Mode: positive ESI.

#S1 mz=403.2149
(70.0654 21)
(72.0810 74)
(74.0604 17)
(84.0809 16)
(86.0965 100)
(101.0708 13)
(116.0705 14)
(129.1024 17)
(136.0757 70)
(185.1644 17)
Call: Low-mass fragments fit 129.1024 C6H13N2O+, 116.0705 C5H10NO2+, 101.0708 C4H9N2O+, 86.0965 C5H12N+, 84.0809 C5H10N+, 74.0604 C3H8NO+, 72.0810 C4H10N+, 70.0654 C4H8N+. Often a marker: 86.0965 (leucine or isoleucine immonium), 84.0809 (lysine or pipecolate immonium), 70.0654 (proline immonium); isomers are possible. It comes off at 0.8 min.

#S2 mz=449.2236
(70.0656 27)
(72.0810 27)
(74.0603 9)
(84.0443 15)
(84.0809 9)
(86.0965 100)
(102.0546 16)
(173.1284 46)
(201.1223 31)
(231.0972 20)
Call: Ion formula probably C18H33N4O9+. It comes off at 0.8 min.
Annotated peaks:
- 231.0972 C9H15N2O5+
- 201.1223 C9H17N2O3+
- 173.1284 C8H17N2O2+
- 102.0546 C4H8NO2+
- 86.0965 C5H12N+
- 84.0809 C5H10N+
- 84.0443 C4H6NO+
- 74.0603 C3H8NO+
- 72.0810 C4H10N+
- 70.0656 C4H8N+

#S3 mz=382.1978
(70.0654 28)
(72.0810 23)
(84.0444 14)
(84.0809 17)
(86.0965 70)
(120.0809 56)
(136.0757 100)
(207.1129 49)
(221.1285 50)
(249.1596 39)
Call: [M+H]+ of C18H27N3O6; a weak lead is Tyr-Leu-Ser, CC(C)CC(NC(=O)C(N)Cc1ccc(O)cc1)C(=O)NC(CO)C(=O)O or something close to it. Class: Polypeptides. It comes off at 0.8 min.
Annotated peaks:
- 249.1596 C14H21N2O2+
- 221.1285 C12H17N2O2+
- 207.1129 C11H15N2O2+
- 136.0757 C8H10NO+
- 86.0965 C5H12N+
- 84.0809 C5H10N+
- 84.0444 C4H6NO+
- 72.0810 C4H10N+
- 70.0654 C4H8N+

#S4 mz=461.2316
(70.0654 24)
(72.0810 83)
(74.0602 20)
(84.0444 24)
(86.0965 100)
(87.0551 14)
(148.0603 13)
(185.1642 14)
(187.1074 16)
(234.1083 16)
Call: Formula candidates: C21H37N2O7S+ (100% of fragment height). Low-mass fragments fit 87.0551 C3H7N2O+, 86.0965 C5H12N+, 84.0444 C4H6NO+, 74.0602 C3H8NO+, 72.0810 C4H10N+, 70.0654 C4H8N+. Often a marker: 86.0965 (leucine or isoleucine immonium), 84.0444 (glutamate or glutamine fragment), 70.0654 (proline immonium); isomers are possible. It comes off at 0.8 min.

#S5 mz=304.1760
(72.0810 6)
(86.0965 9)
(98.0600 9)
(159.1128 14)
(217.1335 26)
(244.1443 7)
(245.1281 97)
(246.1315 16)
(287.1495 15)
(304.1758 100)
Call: [M+H]+ of C15H21N5O2; probably N=C(N)NCCCC1NC(=O)C(Cc2ccccc2)NC1=O or a near isomer. Class: Carboxylic acids and derivatives. It comes off at 0.8 min.
Annotated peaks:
- 304.1758 C15H22N5O2+ (precursor)
- 287.1495 C15H19N4O2+ (NH3 lost)
- 245.1281 C14H17N2O2+ (CH5N3 lost)
- 244.1443 C14H18N3O+ (CH4N2O lost)
- 217.1335 C13H17N2O+ (C2H5N3O lost)
- 159.1128 C7H15N2O2+
- 98.0600 C5H8NO+
- 86.0965 C5H12N+
- 72.0810 C4H10N+
Structure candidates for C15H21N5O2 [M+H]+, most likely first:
- N=C(N)NCCCC1NC(=O)C(Cc2ccccc2)NC1=O 76%
- not listed 24%

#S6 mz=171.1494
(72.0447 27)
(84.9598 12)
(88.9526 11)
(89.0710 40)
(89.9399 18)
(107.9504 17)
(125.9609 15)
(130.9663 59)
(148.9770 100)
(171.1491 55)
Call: Ion formula probably C9H19N2O+. Some main peaks are unassigned, so the spectrum may be mixed. It comes off at 0.8 min.

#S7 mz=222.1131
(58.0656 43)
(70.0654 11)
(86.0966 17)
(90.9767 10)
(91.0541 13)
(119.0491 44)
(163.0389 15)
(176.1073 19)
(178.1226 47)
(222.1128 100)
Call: Ion C12H16NO3+, likely [M+H]+ of C12H15NO3; structure open. It comes off at 0.8 min.
Annotated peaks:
- 222.1128 C12H16NO3+ (precursor)
- 178.1226 C11H16NO+ (CO2 lost)
- 176.1073 C11H14NO+ (CH2O2 lost)
- 163.0389 C9H7O3+ (C3H9N lost)
- 119.0491 C8H7O+
- 91.0541 C7H7+
- 86.0966 C5H12N+
- 70.0654 C4H8N+
- 58.0656 C3H8N+

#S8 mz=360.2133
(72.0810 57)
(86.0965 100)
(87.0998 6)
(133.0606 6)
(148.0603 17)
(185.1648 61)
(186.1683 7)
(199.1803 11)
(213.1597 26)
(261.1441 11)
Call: [M+H]+ of C16H29N3O6; a weak lead is Leu-Val-Glu, CC(C)CC(N)C(=O)NC(C(=O)NC(CCC(=O)O)C(=O)O)C(C)C or something close to it. Class: Polypeptides. It comes off at 0.8 min.
Annotated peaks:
- 261.1441 C11H21N2O5+ (C5H9NO lost)
- 213.1597 C11H21N2O2+
- 199.1803 C11H23N2O+
- 185.1648 C10H21N2O+
- 148.0603 C5H10NO4+
- 133.0606 C4H9N2O3+
- 86.0965 C5H12N+
- 72.0810 C4H10N+
Structure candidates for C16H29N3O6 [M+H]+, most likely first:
- Leu-Val-Glu, CC(C)CC(N)C(=O)NC(C(=O)NC(CCC(=O)O)C(=O)O)C(C)C 8%
- Val-Leu-Glu, CC(C)CC(NC(=O)C(N)C(C)C)C(=O)NC(CCC(=O)O)C(=O)O 6%
- not listed 86%

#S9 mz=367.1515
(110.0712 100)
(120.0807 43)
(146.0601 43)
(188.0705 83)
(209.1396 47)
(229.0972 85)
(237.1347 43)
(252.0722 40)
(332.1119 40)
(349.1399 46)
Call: Ion formula probably C17H23N2O7+. This scan alone may not settle the call. It comes off at 0.8 min.
Annotated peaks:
- 349.1399 C17H21N2O6+ (H2O lost)
- 332.1119 C17H18NO6+ (H2O + NH3 lost)
- 237.1347 C13H19NO3+•
- 229.0972 C13H13N2O2+
- 188.0705 C11H10NO2+
- 146.0601 C9H8NO+
Structure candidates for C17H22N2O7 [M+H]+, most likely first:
- 1-beta-D-Glucopyranosyl-L-tryptophan, NC(Cc1cn(C2OC(CO)C(O)C(O)C2O)c2ccccc12)C(=O)O 6%
- Tryptophan 2-C-mannoside, NC(Cc1c(C2OC(CO)C(O)C(O)C2O)[nH]c2ccccc12)C(=O)O 4%
- not listed 90%

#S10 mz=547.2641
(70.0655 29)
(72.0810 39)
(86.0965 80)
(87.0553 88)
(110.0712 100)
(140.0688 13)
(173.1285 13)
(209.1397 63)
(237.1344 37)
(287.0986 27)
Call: Low-mass fragments fit 110.0712 C5H8N3+, 87.0553 C3H7N2O+, 86.0965 C5H12N+, 72.0810 C4H10N+, 70.0655 C4H8N+. Often a marker: 110.0712 (histidine immonium), 86.0965 (leucine or isoleucine immonium), 70.0655 (proline immonium); isomers are possible. It comes off at 0.9 min.

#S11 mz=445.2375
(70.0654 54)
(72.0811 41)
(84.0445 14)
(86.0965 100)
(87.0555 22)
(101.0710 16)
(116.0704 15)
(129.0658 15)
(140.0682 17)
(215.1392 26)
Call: Low-mass fragments fit 129.0658 C5H9N2O2+, 116.0704 C5H10NO2+, 101.0710 C4H9N2O+, 87.0555 C3H7N2O+, 86.0965 C5H12N+, 84.0445 C4H6NO+, 72.0811 C4H10N+, 70.0654 C4H8N+. Often a marker: 86.0965 (leucine or isoleucine immonium), 70.0654 (proline immonium); isomers are possible. It comes off at 0.9 min.

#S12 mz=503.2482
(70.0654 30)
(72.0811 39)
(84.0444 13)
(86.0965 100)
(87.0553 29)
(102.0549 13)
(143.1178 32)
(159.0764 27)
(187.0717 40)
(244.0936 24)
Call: Ion formula probably C20H35N6O9+. This scan alone may not settle the call. It comes off at 0.9 min.
Annotated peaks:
- 244.0936 C9H14N3O5+
- 159.0764 C6H11N2O3+
- 143.1178 C7H15N2O+
- 102.0549 C4H8NO2+
- 87.0553 C3H7N2O+
- 86.0965 C5H12N+
- 84.0444 C4H6NO+
- 72.0811 C4H10N+
- 70.0654 C4H8N+

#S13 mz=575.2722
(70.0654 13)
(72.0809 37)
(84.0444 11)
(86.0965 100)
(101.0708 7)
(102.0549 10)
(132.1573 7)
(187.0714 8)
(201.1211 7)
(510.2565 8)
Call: Formula candidates: C31H40N2NaO7+ (81% of fragment height). Low-mass fragments fit 102.0549 C4H8NO2+, 101.0708 C4H9N2O+, 86.0965 C5H12N+, 84.0444 C4H6NO+, 72.0809 C4H10N+, 70.0654 C4H8N+. Often a marker: 86.0965 (leucine or isoleucine immonium); isomers are possible. It comes off at 0.9 min.

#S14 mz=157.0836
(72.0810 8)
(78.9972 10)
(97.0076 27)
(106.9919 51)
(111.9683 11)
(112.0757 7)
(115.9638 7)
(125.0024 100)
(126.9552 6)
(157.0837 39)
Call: Ion formula probably C6H14NaO3+. This scan alone may not settle the call. Some main peaks are unassigned, so the spectrum may be mixed. It comes off at 0.9 min.

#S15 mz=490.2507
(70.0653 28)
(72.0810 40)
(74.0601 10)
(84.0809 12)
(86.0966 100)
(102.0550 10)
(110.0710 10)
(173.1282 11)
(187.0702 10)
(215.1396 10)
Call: Ion C20H36N5O9+, likely [M+H]+ of C20H35N5O9; structure open. This scan alone may not settle the call. It comes off at 0.9 min.
Annotated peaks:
- 215.1396 C10H19N2O3+
- 173.1282 C8H17N2O2+
- 110.0710 C5H8N3+
- 102.0550 C4H8NO2+
- 86.0966 C5H12N+
- 84.0809 C5H10N+
- 74.0601 C3H8NO+
- 72.0810 C4H10N+
- 70.0653 C4H8N+

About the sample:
Source: Mus musculus
Instrument: Q Exactive
Study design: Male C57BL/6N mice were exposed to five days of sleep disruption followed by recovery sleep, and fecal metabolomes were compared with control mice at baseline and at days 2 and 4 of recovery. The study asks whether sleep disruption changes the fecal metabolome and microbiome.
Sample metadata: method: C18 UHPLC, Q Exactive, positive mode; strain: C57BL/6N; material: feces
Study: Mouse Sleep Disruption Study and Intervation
